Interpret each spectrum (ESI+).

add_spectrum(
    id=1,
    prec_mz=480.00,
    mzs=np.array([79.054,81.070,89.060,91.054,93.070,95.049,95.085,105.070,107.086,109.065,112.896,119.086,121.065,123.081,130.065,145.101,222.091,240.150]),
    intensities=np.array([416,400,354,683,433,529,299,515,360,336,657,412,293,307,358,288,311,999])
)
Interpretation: Fragments with one fitting formula: 145.101 C11H13+, 130.065 C9H8N+, 123.081 C8H11O+, 121.065 C8H9O+, 119.086 C9H11+, 109.065 C7H9O+, 107.086 C8H11+, 105.070 C8H9+, 95.085 C7H11+, 95.049 C6H7O+, 93.070 C7H9+, 91.054 C7H7+, 89.060 C4H9O2+, 81.070 C6H9+, 79.054 C6H7+. Retention time: 11.4 min.

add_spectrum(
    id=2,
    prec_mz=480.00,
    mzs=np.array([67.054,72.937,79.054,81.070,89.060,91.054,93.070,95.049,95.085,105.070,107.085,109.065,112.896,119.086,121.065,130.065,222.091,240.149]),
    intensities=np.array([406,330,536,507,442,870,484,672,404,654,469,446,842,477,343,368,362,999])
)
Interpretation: Fragments with one fitting formula: 130.065 C9H8N+, 121.065 C8H9O+, 119.086 C9H11+, 109.065 C7H9O+, 107.085 C8H11+, 105.070 C8H9+, 95.085 C7H11+, 95.049 C6H7O+, 93.070 C7H9+, 91.054 C7H7+, 89.060 C4H9O2+, 81.070 C6H9+, 79.054 C6H7+, 67.054 C5H7+. Retention time: 11.4 min.

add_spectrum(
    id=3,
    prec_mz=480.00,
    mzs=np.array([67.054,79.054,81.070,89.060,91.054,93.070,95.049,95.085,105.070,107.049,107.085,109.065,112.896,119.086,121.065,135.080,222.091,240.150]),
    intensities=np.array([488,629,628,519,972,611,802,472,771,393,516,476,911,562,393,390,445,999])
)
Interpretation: Fragments with one fitting formula: 135.080 C9H11O+, 121.065 C8H9O+, 119.086 C9H11+, 109.065 C7H9O+, 107.085 C8H11+, 107.049 C7H7O+, 105.070 C8H9+, 95.085 C7H11+, 95.049 C6H7O+, 93.070 C7H9+, 91.054 C7H7+, 89.060 C4H9O2+, 81.070 C6H9+, 79.054 C6H7+, 67.054 C5H7+. Retention time: 11.4 min.

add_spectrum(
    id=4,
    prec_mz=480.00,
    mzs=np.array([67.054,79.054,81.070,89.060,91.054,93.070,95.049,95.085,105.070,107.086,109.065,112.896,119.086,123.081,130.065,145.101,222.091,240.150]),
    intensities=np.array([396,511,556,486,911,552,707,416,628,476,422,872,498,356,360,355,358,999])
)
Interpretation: Fragments with one fitting formula: 145.101 C11H13+, 130.065 C9H8N+, 123.081 C8H11O+, 119.086 C9H11+, 109.065 C7H9O+, 107.086 C8H11+, 105.070 C8H9+, 95.085 C7H11+, 95.049 C6H7O+, 93.070 C7H9+, 91.054 C7H7+, 89.060 C4H9O2+, 81.070 C6H9+, 79.054 C6H7+, 67.054 C5H7+. Retention time: 11.4 min.

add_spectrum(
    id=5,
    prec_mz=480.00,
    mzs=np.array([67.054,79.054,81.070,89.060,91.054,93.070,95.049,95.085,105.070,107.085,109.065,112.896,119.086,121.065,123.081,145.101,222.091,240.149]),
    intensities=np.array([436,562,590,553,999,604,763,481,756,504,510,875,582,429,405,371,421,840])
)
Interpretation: Fragments with one fitting formula: 145.101 C11H13+, 123.081 C8H11O+, 121.065 C8H9O+, 119.086 C9H11+, 109.065 C7H9O+, 107.085 C8H11+, 105.070 C8H9+, 95.085 C7H11+, 95.049 C6H7O+, 93.070 C7H9+, 91.054 C7H7+, 89.060 C4H9O2+, 81.070 C6H9+, 79.054 C6H7+, 67.054 C5H7+. Retention time: 11.4 min.

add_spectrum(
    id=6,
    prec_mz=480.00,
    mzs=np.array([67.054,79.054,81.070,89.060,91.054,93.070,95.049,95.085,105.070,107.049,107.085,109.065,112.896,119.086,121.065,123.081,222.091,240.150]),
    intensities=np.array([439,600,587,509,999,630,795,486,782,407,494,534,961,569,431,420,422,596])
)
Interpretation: Fragments with one fitting formula: 123.081 C8H11O+, 121.065 C8H9O+, 119.086 C9H11+, 109.065 C7H9O+, 107.085 C8H11+, 107.049 C7H7O+, 105.070 C8H9+, 95.085 C7H11+, 95.049 C6H7O+, 93.070 C7H9+, 91.054 C7H7+, 89.060 C4H9O2+, 81.070 C6H9+, 79.054 C6H7+, 67.054 C5H7+. Retention time: 11.4 min.

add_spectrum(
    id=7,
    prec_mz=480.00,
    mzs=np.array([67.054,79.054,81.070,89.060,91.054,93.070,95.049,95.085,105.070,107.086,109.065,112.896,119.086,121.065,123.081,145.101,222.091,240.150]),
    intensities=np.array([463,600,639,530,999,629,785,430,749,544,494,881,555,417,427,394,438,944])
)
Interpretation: Fragments with one fitting formula: 145.101 C11H13+, 123.081 C8H11O+, 121.065 C8H9O+, 119.086 C9H11+, 109.065 C7H9O+, 107.086 C8H11+, 105.070 C8H9+, 95.085 C7H11+, 95.049 C6H7O+, 93.070 C7H9+, 91.054 C7H7+, 89.060 C4H9O2+, 81.070 C6H9+, 79.054 C6H7+, 67.054 C5H7+. Retention time: 11.4 min.

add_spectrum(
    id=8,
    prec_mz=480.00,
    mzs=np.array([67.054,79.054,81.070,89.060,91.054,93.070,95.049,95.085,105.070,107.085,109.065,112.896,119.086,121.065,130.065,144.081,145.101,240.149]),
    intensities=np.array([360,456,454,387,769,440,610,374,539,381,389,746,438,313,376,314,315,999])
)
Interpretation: Fragments with one fitting formula: 145.101 C11H13+, 144.081 C10H10N+, 130.065 C9H8N+, 121.065 C8H9O+, 119.086 C9H11+, 109.065 C7H9O+, 107.085 C8H11+, 105.070 C8H9+, 95.085 C7H11+, 95.049 C6H7O+, 93.070 C7H9+, 91.054 C7H7+, 89.060 C4H9O2+, 81.070 C6H9+, 79.054 C6H7+, 67.054 C5H7+. Retention time: 11.4 min.

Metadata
Study organism: Water
Study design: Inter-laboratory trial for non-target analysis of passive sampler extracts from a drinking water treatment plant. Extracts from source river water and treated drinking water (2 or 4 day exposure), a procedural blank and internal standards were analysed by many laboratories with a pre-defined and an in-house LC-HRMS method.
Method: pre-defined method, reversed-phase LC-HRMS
Material: river water passive sampler extract
Accession: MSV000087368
